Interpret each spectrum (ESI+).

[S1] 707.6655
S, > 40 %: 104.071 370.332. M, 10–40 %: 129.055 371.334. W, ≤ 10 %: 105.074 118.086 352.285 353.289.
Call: Low-mass fragments fit 129.055 C6H9O3+, 104.071 C4H10NO2+. Ranked ion formulas (unconfirmed): C44H87N2O4+ (80% of fragment height). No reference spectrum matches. tR 16.9 min.

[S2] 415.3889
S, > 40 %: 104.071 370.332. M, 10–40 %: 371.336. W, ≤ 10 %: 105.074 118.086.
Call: Precursor loses C2H7N to 370.332. Ranked ion formulas (unconfirmed): C24H51N2O3+ (69% of fragment height). Top candidate: [M+H]+ of C24H50N2O3. If C24H51N2O3+: assigned ions: 370.332 C22H44NO3+, 118.086 C5H12NO2+, 104.071 C4H10NO2+. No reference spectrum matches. tR 16.7 min.

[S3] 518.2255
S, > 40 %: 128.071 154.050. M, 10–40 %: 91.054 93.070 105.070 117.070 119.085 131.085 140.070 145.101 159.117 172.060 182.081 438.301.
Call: Low-mass fragments fit 159.117 C12H15+, 154.050 C7H8NO3+, 145.101 C11H13+, 140.070 C7H10NO2+, 131.085 C10H11+, 128.071 C6H10NO2+, 119.085 C9H11+, 117.070 C9H9+, 105.070 C8H9+, 93.070 C7H9+, 91.054 C7H7+. Ranked ion formulas (unconfirmed): C20H40NO12S+ (95% of fragment height). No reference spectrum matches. tR 16.6 min.

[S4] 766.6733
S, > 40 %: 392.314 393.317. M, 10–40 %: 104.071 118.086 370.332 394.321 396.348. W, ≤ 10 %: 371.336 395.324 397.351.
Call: Low-mass fragments fit 118.086 C5H12NO2+, 104.071 C4H10NO2+. No confident formula. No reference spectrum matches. tR 16.7 min.

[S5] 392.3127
S, > 40 %: 104.071 [C4H10NO2+] 392.314 [C22H43NNaO3+ (precursor)]. W, ≤ 10 %: 118.086 [C5H12NO2+] 364.322.
Call: C22H43NNaO3+; most likely C22H43NO3 as [M+Na]+. No structure assigned. Another ion of the same compound would help confirm this. (p = 0.87). tR 16.8 min.

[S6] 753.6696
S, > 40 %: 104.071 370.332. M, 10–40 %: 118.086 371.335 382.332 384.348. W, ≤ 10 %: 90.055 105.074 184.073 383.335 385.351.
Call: Low-mass fragments fit 118.086 C5H12NO2+, 104.071 C4H10NO2+. No confident formula. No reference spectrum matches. tR 16.7 min.

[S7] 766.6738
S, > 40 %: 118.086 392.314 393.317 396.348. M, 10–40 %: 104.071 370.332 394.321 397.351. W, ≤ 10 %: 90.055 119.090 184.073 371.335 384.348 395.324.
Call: Low-mass fragments fit 118.086 C5H12NO2+, 104.071 C4H10NO2+. No confident formula. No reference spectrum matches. tR 16.7 min.

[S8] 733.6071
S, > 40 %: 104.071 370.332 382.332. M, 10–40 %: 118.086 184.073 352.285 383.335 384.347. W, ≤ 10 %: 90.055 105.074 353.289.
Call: Low-mass fragments fit 118.086 C5H12NO2+, 104.071 C4H10NO2+, 90.055 C3H8NO2+. No confident formula. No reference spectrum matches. tR 16.5 min.

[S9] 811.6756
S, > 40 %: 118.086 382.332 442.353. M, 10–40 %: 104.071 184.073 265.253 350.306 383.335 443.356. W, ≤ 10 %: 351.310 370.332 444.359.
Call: Low-mass fragments fit 118.086 C5H12NO2+, 104.071 C4H10NO2+. No confident formula. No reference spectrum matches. tR 16.6 min.

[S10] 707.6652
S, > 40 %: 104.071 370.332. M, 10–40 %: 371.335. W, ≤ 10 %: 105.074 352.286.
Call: Low-mass fragments fit 104.071 C4H10NO2+. Ranked ion formulas (unconfirmed): C44H87N2O4+ (77% of fragment height). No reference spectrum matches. tR 16.9 min.

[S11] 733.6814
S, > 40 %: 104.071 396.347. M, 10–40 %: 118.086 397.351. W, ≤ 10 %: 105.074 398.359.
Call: Low-mass fragments fit 118.086 C5H12NO2+, 104.071 C4H10NO2+. Ranked ion formulas (unconfirmed): C46H89N2O4+ (76% of fragment height). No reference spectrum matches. tR 16.9 min.

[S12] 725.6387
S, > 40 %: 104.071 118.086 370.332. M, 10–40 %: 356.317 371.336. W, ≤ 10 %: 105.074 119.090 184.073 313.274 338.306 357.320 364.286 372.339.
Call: Low-mass fragments fit 118.086 C5H12NO2+, 104.071 C4H10NO2+. No confident formula. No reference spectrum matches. tR 16.4 min.

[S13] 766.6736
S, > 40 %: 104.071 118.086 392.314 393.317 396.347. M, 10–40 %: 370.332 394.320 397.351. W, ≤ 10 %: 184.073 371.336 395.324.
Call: Low-mass fragments fit 118.086 C5H12NO2+, 104.071 C4H10NO2+. No confident formula. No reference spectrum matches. tR 16.8 min.

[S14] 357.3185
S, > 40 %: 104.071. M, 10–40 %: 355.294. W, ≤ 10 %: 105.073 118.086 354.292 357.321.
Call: Low-mass fragments fit 118.086 C5H12NO2+, 104.071 C4H10NO2+. No confident formula. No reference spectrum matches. tR 16.6 min.

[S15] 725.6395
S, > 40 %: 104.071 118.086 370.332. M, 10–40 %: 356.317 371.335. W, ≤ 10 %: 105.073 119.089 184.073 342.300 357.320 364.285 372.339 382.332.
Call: Low-mass fragments fit 118.086 C5H12NO2+, 104.071 C4H10NO2+. No confident formula. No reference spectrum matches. tR 16.5 min.

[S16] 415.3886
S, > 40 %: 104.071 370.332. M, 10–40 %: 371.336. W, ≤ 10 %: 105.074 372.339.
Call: Precursor loses C2H7N to 370.332. Ranked ion formulas (unconfirmed): C24H51N2O3+ (73% of fragment height). Top candidate: [M+H]+ of C24H50N2O3. If C24H51N2O3+: main product ions: 370.332 C22H44NO3+, 104.071 C4H10NO2+. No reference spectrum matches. tR 16.7 min.

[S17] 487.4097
S, > 40 %: 104.071 [C4H10NO2+] 118.086 [C5H12NO2+] 382.332 [C23H44NO3+ (C4H11NO2 lost)] 442.353 [C25H48NO5+ (C2H7N lost)]. M, 10–40 %: 350.305 383.335 443.357. W, ≤ 10 %: 83.086 [C6H11+] 95.086 [C7H11+] 116.070 [C5H10NO2+] 121.102 265.254 444.359.
Call: Ion formula probably C27H55N2O5+. (p = 0.51). tR 16.5 min.

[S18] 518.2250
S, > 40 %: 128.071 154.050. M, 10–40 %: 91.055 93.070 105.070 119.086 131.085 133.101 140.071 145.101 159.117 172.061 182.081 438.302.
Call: Ranked ion formulas (unconfirmed): C20H40NO12S+ (95% of fragment height). Top candidate: [M+H]+ of C20H39NO12S. If C20H40NO12S+: fragment formulas: 182.081 C9H12NO3+, 172.061 C7H10NO4+, 159.117 C12H15+, 154.050 C7H8NO3+, 145.101 C11H13+, 140.071 C7H10NO2+, 133.101 C10H13+, 131.085 C10H11+, 128.071 C6H10NO2+, 119.086 C9H11+, 105.070 C8H9+, 93.070 C7H9+, 91.055 C7H7+. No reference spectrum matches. tR 16.7 min.

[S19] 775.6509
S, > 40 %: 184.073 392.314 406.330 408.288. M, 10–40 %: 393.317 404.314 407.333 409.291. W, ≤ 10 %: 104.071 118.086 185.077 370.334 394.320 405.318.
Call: Low-mass fragments fit 118.086 C5H12NO2+, 104.071 C4H10NO2+. No confident formula. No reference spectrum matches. tR 16.7 min.

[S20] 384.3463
S, > 40 %: 104.070 [C4H10NO2+]. M, 10–40 %: 118.086 [C5H12NO2+] 384.348 [C23H46NO3+ (precursor)]. W, ≤ 10 %: 105.074.
Call: [M+H]+ of C23H45NO3; probably N-Stearoyl valine, CCCCCCCCCCCCCCCCCC(=O)NC(C(=O)O)C(C)C or a near isomer. Class: Carboxylic acids and derivatives. (p = 0.76). tR 16.9 min.

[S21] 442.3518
S, > 40 %: 104.071 [C4H10NO2+] 118.086 [C5H12NO2+] 382.332 [C23H44NO3+ (C2H4O2 lost)]. M, 10–40 %: 350.306 [C22H40NO2+ (C3H8O3 lost)] 383.335 442.353 [C25H48NO5+ (precursor)]. W, ≤ 10 %: 97.101 121.101 135.117 265.253 [C18H33O+ (C7H15NO4 lost)] 351.309 384.339 400.342 [C23H46NO4+ (C2H2O lost)].
Call: C25H48NO5+; most likely C25H47NO5 as [M+H]+. No structure assigned. Class: Carboxylic acids and derivatives. (p = 0.72). tR 16.5 min.

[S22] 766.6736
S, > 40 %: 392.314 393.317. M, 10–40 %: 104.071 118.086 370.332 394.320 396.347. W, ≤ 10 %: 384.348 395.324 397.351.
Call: Low-mass fragments fit 118.086 C5H12NO2+, 104.071 C4H10NO2+. No confident formula. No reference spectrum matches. tR 16.7 min.

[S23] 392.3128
S, > 40 %: 104.071 [C4H10NO2+] 392.314 [C22H43NNaO3+ (precursor)]. M, 10–40 %: 118.086 [C5H12NO2+]. W, ≤ 10 %: 364.322.
Call: C22H43NNaO3+; most likely C22H43NO3 as [M+Na]+. No structure assigned. Another ion of the same compound would help confirm this. (p = 0.87). tR 16.8 min.

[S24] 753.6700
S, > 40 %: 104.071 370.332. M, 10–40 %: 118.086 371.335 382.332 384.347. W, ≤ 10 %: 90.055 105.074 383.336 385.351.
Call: Low-mass fragments fit 118.086 C5H12NO2+, 104.071 C4H10NO2+. No confident formula. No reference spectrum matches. tR 16.7 min.

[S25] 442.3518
S, > 40 %: 104.071 [C4H10NO2+] 118.086 [C5H12NO2+] 382.332 [C23H44NO3+ (C2H4O2 lost)]. M, 10–40 %: 265.253 [C18H33O+ (C7H15NO4 lost)] 350.305 [C22H40NO2+ (C3H8O3 lost)] 383.335 442.353 [C25H48NO5+ (precursor)]. W, ≤ 10 %: 83.086 [C6H11+] 97.101 [C7H13+] 116.070 119.089 121.101 [C9H13+] 351.309 400.343 [C23H46NO4+ (C2H2O lost)].
Call: C25H48NO5+; most likely C25H47NO5 as [M+H]+. No structure assigned. Class: Carboxylic acids and derivatives. (p = 0.72). tR 16.5 min.

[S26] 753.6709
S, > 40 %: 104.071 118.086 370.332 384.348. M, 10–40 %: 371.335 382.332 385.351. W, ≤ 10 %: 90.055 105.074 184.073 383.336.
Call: Low-mass fragments fit 118.086 C5H12NO2+, 104.071 C4H10NO2+. No confident formula. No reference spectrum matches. tR 16.8 min.

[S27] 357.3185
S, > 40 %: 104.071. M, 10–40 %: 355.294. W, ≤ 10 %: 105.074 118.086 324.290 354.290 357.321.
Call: Low-mass fragments fit 118.086 C5H12NO2+, 104.071 C4H10NO2+. No confident formula. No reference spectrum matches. tR 16.5 min.

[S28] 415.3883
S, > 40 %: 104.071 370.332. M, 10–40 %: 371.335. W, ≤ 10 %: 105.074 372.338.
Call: Precursor loses C2H7N to 370.332. Ranked ion formulas (unconfirmed): C24H51N2O3+ (68% of fragment height). Top candidate: [M+H]+ of C24H50N2O3. If C24H51N2O3+: assigned ions: 370.332 C22H44NO3+, 104.071 C4H10NO2+. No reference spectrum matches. tR 16.7 min.

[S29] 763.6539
S, > 40 %: 104.071 [C4H10NO2+] 382.332 [C23H44NO3+] 392.314 [C24H42NO3+]. M, 10–40 %: 383.335 393.317. W, ≤ 10 %: 105.074 118.086 184.073 384.342 394.320.
Call: Ion formula probably C46H87N2O6+. Another ion of the same compound would help confirm this. (p = 0.51). tR 16.5 min.

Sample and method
Organism or sample type: Melophlus (sponge)
Sample: setting: Guam; material: frozen sponge tissue; extract: dichloromethane-methanol (1:1); method: C18 reversed phase, positive ESI, Bruker ImpactII Qq-TOF
Project: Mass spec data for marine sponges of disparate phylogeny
